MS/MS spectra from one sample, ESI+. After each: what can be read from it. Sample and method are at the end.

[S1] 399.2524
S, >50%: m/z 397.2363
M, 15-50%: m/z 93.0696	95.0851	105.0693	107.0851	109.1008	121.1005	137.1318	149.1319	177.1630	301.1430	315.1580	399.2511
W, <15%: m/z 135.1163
Composition C25H35O4+; not identified further. Class: Prenol lipids. Confidence 1.00. Retention time: 10.3 min.
Peak formulas, by exact mass: 399.2511 C25H35O4+ precursor | 315.1580 C19H23O4+ | 301.1430 C18H21O4+ | 177.1630 C13H21+ | 149.1319 C11H17+ | 135.1163 C10H15+ | 109.1008 C8H13+ | 107.0851 C8H11+ | 105.0693 C8H9+ | 95.0851 C7H11+ | 93.0696 C7H9+

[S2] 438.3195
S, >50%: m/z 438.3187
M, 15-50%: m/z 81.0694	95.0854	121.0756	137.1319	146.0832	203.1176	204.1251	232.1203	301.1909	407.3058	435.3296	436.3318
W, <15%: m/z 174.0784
Low-mass fragments fit 121.0756 C7H9N2+, 95.0854 C7H11+. No confident formula. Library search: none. Retention time: 10.5 min.

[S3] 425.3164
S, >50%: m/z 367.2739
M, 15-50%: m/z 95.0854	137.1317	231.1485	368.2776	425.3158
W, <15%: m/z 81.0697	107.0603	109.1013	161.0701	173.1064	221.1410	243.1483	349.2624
Low-mass fragments fit 109.1013 C8H13+, 95.0854 C7H11+, 81.0697 C6H9+. Formula candidates: C27H41N2O2+ (score 0.33, explains 87%). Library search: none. Retention time: 10.3 min.

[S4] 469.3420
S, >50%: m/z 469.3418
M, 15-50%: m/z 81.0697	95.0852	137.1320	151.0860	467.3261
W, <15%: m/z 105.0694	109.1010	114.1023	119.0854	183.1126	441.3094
Mass differences fit C2H4 to 441.3094. Formula candidates: C29H45N2O3+ (score 0.53, explains 93%). If right, neutral C29H44N2O3, [M+H]+. Assuming C29H45N2O3+: main product ions: 441.3094 C27H41N2O3+, 183.1126 C9H15N2O2+, 151.0860 C8H11N2O+, 119.0854 C9H11+, 109.1010 C8H13+, 105.0694 C8H9+, 95.0852 C7H11+, 81.0697 C6H9+. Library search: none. Retention time: 10.4 min.

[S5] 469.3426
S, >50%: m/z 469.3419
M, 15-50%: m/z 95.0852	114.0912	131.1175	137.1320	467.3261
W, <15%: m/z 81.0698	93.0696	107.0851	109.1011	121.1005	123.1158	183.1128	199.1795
Low-mass fragments fit 109.1011 C8H13+, 95.0852 C7H11+, 93.0696 C7H9+, 81.0698 C6H9+. Formula candidates: C29H45N2O3+ (score 0.33, explains 94%). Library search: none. Retention time: 10.6 min.

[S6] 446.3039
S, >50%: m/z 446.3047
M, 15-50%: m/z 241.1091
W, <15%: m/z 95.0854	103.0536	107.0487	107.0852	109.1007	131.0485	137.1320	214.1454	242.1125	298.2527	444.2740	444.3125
Low-mass fragments fit 107.0852 C8H11+, 95.0854 C7H11+. No confident formula. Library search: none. Retention time: 10.4 min.

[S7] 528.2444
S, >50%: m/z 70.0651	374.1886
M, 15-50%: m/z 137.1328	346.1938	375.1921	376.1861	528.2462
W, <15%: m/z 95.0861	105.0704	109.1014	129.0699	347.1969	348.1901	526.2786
Low-mass fragments fit 129.0699 C10H9+, 109.1014 C8H13+, 105.0704 C8H9+, 95.0861 C7H11+, 70.0651 C4H8N+. Commonly read as 70.0651 (proline immonium), though other structures fit. No confident formula. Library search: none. Retention time: 10.7 min.

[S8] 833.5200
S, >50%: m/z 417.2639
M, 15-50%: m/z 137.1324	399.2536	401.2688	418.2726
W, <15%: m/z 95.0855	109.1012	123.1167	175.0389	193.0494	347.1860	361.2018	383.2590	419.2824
The ion at 417.2639 would be the monomer if this is a proton-bound dimer. Low-mass fragments fit 109.1012 C8H13+, 95.0855 C7H11+. No confident formula. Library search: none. Retention time: 10.7 min.

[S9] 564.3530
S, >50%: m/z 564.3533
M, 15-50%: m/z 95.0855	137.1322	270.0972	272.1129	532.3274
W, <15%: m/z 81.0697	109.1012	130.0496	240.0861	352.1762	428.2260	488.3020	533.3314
Tentative composition C31H50NO8+. Confidence 0.51. Retention time: 10.6 min.
Peak formulas, by exact mass: 564.3533 C31H50NO8+ precursor | 532.3274 C30H46NO7+ | 488.3020 C28H42NO6+ | 428.2260 C21H34NO8+ | 352.1762 C18H26NO6+ | 272.1129 C12H18NO6+ | 270.0972 C12H16NO6+ | 240.0861 C11H14NO5+ | 130.0496 C5H8NO3+ | 109.1012 C8H13+ | 95.0855 C7H11+ | 81.0697 C6H9+

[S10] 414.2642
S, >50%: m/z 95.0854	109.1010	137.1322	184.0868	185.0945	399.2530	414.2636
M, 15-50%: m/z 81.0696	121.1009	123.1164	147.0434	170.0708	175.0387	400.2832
Formula candidates: C25H36NO4+ (score 0.69, explains 84%). Assuming C25H36NO4+: peaks explained: 185.0945 C13H13O+, 175.0387 C10H7O3+, 147.0434 C9H7O2+, 109.1010 C8H13+, 95.0854 C7H11+, 81.0696 C6H9+. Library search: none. Retention time: 10.6 min.

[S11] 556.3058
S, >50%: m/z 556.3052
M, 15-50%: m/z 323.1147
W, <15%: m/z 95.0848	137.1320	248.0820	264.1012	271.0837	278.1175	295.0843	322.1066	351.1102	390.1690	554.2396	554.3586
Formula candidates: C35H42NO5+ (score 0.11, explains 80%). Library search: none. Retention time: 10.3 min.

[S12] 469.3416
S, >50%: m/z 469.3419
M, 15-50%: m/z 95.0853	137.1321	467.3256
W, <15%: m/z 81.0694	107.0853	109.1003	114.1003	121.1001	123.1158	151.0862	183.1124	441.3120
Mass differences fit C2H4 to 441.3120. Low-mass fragments fit 107.0853 C8H11+, 95.0853 C7H11+. Formula candidates: C29H45N2O3+ (score 0.39, explains 93%). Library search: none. Retention time: 10.4 min.

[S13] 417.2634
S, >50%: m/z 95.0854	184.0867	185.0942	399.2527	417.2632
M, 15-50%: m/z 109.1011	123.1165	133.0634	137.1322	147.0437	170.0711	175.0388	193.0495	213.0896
C25H37O5+; most likely C25H36O5 as [M+H]+. No structure assigned. Confidence 0.78. Retention time: 10.7 min.
Ranked candidates for C25H36O5 [M+H]+: manoalide, CC(=CCCC1=CCC(C2=CC(=O)OC2O)OC1O)CCC1=C(C)CCCC1(C)C (0.20) | something else (0.80)
Peak formulas, by exact mass: 417.2632 C25H37O5+ precursor | 399.2527 C25H35O4+ | 213.0896 C14H13O2+ | 193.0495 C10H9O4+ | 175.0388 C10H7O3+ | 147.0437 C9H7O2+ | 109.1011 C8H13+ | 95.0854 C7H11+

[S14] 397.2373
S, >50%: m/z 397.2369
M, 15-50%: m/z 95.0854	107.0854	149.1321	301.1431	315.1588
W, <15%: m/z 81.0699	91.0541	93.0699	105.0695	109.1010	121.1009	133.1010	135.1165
Tentative composition C25H33O4+. Confidence 0.65. Retention time: 10.3 min.
Peak formulas, by exact mass: 397.2369 C25H33O4+ precursor | 315.1588 C19H23O4+ | 301.1431 C18H21O4+ | 149.1321 C11H17+ | 135.1165 C10H15+ | 133.1010 C10H13+ | 109.1010 C8H13+ | 107.0854 C8H11+ | 105.0695 C8H9+ | 95.0854 C7H11+ | 93.0699 C7H9+ | 91.0541 C7H7+ | 81.0699 C6H9+

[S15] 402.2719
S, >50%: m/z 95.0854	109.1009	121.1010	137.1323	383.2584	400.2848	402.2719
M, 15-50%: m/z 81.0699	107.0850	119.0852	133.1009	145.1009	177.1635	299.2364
Low-mass fragments fit 145.1009 C11H13+, 133.1009 C10H13+, 119.0852 C9H11+, 109.1009 C8H13+, 95.0854 C7H11+, 81.0699 C6H9+. No confident formula. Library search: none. Retention time: 10.4 min.

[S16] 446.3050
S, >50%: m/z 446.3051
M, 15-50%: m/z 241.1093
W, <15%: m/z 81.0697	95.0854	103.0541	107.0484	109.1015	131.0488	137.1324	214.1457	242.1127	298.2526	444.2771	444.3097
Tentative composition C30H40NO2+. This ion alone may not settle the call. Confidence 0.68. Retention time: 10.4 min.
Peak formulas, by exact mass: 446.3051 C30H40NO2+ precursor | 298.2526 C21H32N+ | 131.0488 C9H7O+ | 109.1015 C8H13+ | 107.0484 C7H7O+ | 103.0541 C8H7+ | 95.0854 C7H11+ | 81.0697 C6H9+

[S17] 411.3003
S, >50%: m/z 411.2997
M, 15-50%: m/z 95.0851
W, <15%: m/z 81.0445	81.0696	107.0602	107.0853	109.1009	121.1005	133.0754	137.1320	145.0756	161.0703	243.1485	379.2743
Mass differences fit CH4O to 379.2743. Low-mass fragments fit 109.1009 C8H13+, 107.0853 C8H11+, 107.0602 C6H7N2+, 95.0851 C7H11+, 81.0696 C6H9+, 81.0445 C4H5N2+. Formula candidates: C26H39N2O2+ (score 0.40, explains 100%). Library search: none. Retention time: 10.3 min.

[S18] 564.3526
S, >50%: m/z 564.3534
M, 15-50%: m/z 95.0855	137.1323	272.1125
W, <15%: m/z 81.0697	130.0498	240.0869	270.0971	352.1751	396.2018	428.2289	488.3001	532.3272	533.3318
Tentative composition C31H50NO8+. Confidence 0.51. Retention time: 10.7 min.
Peak formulas, by exact mass: 564.3534 C31H50NO8+ precursor | 532.3272 C30H46NO7+ | 488.3001 C28H42NO6+ | 428.2289 C21H34NO8+ | 396.2018 C20H30NO7+ | 352.1751 C18H26NO6+ | 272.1125 C12H18NO6+ | 270.0971 C12H16NO6+ | 240.0869 C11H14NO5+ | 130.0498 C5H8NO3+ | 95.0855 C7H11+ | 81.0697 C6H9+

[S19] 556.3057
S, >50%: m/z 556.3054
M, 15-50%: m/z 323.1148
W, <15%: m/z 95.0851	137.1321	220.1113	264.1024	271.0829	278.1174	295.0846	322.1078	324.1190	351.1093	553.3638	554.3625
Low-mass fragments fit 95.0851 C7H11+. No confident formula. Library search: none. Retention time: 10.3 min.

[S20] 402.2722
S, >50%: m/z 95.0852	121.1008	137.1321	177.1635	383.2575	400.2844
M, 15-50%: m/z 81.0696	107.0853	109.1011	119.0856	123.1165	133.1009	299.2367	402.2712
Tentative composition C25H37O4+. The selected precursor is its M+1 isotope peak. Confidence 0.79. Retention time: 10.5 min.

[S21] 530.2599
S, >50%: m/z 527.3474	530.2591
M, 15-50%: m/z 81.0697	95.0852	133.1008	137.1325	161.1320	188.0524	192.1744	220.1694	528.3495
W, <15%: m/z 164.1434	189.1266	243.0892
Low-mass fragments fit 164.1434 C11H18N+, 133.1008 C10H13+, 95.0852 C7H11+, 81.0697 C6H9+. No confident formula. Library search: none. Retention time: 10.3 min.

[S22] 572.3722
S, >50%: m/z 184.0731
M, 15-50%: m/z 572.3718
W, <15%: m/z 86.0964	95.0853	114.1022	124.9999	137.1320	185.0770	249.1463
Composition C30H55NO7P+; not identified further. A better scan would help confirm this. Confidence 0.91. Retention time: 10.5 min.
Peak formulas, by exact mass: 572.3718 C30H55NO7P+ precursor | 184.0731 C5H15NO4P+ | 124.9999 C2H6O4P+ | 95.0853 C7H11+ | 86.0964 C5H12N+

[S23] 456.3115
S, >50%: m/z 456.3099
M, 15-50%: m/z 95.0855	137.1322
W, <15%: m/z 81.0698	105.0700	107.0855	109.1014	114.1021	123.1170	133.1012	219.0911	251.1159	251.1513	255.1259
Low-mass fragments fit 133.1012 C10H13+, 109.1014 C8H13+, 107.0855 C8H11+, 105.0700 C8H9+, 95.0855 C7H11+, 81.0698 C6H9+. No confident formula. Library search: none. Retention time: 10.5 min.

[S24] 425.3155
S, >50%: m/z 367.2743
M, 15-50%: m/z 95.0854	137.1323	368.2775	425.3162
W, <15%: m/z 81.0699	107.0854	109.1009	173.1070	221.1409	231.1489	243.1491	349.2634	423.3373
Low-mass fragments fit 109.1009 C8H13+, 107.0854 C8H11+, 95.0854 C7H11+, 81.0699 C6H9+. Formula candidates: C27H41N2O2+ (score 0.24, explains 81%). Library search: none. Retention time: 10.4 min.

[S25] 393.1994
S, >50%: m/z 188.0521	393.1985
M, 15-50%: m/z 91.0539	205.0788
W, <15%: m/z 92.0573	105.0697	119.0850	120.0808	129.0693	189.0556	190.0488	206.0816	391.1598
Tentative composition C24H29N2OS+. Confidence 0.68. Retention time: 10.3 min.
Peak formulas, by exact mass: 393.1985 C24H29N2OS+ precursor | 205.0788 C11H13N2S+ | 188.0521 C11H10NS+ | 129.0693 C10H9+ | 105.0697 C8H9+ | 91.0539 C7H7+

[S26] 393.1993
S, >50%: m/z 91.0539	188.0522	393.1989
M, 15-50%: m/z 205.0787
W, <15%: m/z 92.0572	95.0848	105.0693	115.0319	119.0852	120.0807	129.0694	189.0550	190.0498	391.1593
Tentative composition C24H29N2OS+. Confidence 0.68. Retention time: 10.3 min.
Peak formulas, by exact mass: 393.1989 C24H29N2OS+ precursor | 205.0787 C11H13N2S+ | 188.0522 C11H10NS+ | 129.0694 C10H9+ | 120.0807 C8H10N+ | 115.0319 C4H7N2S+ | 105.0693 C8H9+ | 95.0848 C7H11+ | 91.0539 C7H7+

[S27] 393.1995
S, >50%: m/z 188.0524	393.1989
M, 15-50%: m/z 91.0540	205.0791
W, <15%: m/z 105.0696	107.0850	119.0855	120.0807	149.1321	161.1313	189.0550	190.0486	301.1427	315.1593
Tentative composition C24H29N2OS+. Confidence 0.68. Retention time: 10.4 min.
Peak formulas, by exact mass: 393.1989 C24H29N2OS+ precursor | 205.0791 C11H13N2S+ | 188.0524 C11H10NS+ | 149.1321 C11H17+ | 120.0807 C8H10N+ | 119.0855 C9H11+ | 105.0696 C8H9+ | 91.0540 C7H7+

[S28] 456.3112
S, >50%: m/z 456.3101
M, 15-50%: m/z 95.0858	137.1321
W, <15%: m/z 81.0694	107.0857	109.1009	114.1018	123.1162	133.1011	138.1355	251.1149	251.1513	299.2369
Formula candidates: C28H42NO4+ (score 0.58, explains 86%). If right, neutral C28H41NO4, [M+H]+. Assuming C28H42NO4+: main product ions: 299.2369 C21H31O+, 133.1011 C10H13+, 109.1009 C8H13+, 107.0857 C8H11+, 95.0858 C7H11+, 81.0694 C6H9+. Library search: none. Retention time: 10.5 min.

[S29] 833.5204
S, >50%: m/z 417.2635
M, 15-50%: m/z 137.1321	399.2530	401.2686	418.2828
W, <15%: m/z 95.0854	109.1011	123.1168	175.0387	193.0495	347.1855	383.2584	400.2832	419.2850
The ion at 417.2635 would be the monomer if this is a proton-bound dimer. Low-mass fragments fit 109.1011 C8H13+, 95.0854 C7H11+. No confident formula. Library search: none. Retention time: 10.7 min.

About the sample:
Organism: Dictyonella (sponge)
Study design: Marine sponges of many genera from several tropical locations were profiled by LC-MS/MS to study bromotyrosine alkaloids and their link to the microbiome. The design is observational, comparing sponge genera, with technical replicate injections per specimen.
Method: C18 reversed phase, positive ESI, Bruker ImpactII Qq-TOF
Setting: Solomon Islands
Material: frozen sponge tissue
Extract: dichloromethane-methanol (1:1)
Dataset: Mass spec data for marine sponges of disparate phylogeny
